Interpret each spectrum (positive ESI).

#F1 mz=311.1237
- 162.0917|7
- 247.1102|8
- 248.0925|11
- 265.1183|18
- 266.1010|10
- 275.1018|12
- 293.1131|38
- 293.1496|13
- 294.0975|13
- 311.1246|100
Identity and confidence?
Ion C14H19N2O6+, likely [M+H]+ of C14H18N2O6; structure open. Observed at 1.6 min.
Peaks:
  m/z 162.0917 C10H12NO+
  m/z 248.0925 C13H14NO4+
  m/z 265.1183 C13H17N2O4+
  m/z 275.1018 C14H15N2O4+
  m/z 293.1131 C14H17N2O5+
  m/z 294.0975 C14H16NO6+
  m/z 311.1246 precursor

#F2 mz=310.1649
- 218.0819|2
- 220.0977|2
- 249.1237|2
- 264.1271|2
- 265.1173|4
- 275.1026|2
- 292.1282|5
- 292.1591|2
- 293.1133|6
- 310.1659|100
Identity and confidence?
Best ion formula, uncertain: C16H24NO5+. A better scan would help confirm this. Observed at 1.6 min.

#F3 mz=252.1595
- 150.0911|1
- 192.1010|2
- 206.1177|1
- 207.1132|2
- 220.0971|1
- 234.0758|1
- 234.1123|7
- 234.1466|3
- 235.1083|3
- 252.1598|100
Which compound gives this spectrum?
The ion is C14H22NO3+. A better scan would help confirm this. Observed at 1.6 min.

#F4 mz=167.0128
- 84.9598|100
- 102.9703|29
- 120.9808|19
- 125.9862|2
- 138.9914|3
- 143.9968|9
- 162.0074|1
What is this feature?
Reads as inorganic or metal-containing ion. Observed at 1.6 min.

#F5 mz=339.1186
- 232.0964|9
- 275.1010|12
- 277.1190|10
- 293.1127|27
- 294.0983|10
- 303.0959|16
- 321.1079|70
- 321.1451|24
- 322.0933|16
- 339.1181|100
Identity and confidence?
Ion C15H19N2O7+, likely [M+H]+ of C15H18N2O7; structure open. Observed at 1.6 min.
Peaks:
  m/z 232.0964 C13H14NO3+
  m/z 277.1190 C14H17N2O4+
  m/z 293.1127 C14H17N2O5+
  m/z 321.1079 C15H17N2O6+
  m/z 339.1181 precursor

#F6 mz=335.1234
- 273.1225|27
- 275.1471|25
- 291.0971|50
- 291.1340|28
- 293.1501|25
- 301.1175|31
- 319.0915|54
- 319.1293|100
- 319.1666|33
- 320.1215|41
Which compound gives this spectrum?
The ion is C16H19N2O6+. A better scan would help confirm this. Observed at 1.7 min.
Peaks:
  m/z 273.1225 C15H17N2O3+
  m/z 291.0971 C14H15N2O5+
  m/z 291.1340 C15H19N2O4+

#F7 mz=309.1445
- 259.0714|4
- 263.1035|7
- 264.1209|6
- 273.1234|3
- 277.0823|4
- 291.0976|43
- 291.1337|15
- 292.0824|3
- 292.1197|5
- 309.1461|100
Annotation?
The ion is C15H21N2O5+. Observed at 1.7 min.

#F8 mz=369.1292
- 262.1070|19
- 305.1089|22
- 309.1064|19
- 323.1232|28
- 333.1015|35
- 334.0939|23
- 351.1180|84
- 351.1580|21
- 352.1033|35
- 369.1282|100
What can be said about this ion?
The ion is C16H21N2O8+. A better scan would help confirm this. Observed at 1.7 min.
Peaks:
  m/z 262.1070 C14H16NO4+
  m/z 323.1232 C15H19N2O6+
  m/z 351.1180 C16H19N2O7+
  m/z 352.1033 C16H18NO8+
  m/z 369.1282 precursor

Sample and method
Source given for the study: environmental samples
Acquired on: Q Exactive
Preparation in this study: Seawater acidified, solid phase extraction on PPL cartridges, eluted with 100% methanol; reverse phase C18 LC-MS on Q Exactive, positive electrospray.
Sample metadata: material: dissolved organic matter from seawater (PPL extract); method: C18 reverse phase, Q Exactive, positive ESI; setting: Station M; extract: solid phase extraction (PPL), methanol
Title: Lab ETNP 2017 and 2018
Tags: DOM, marine metabolomes
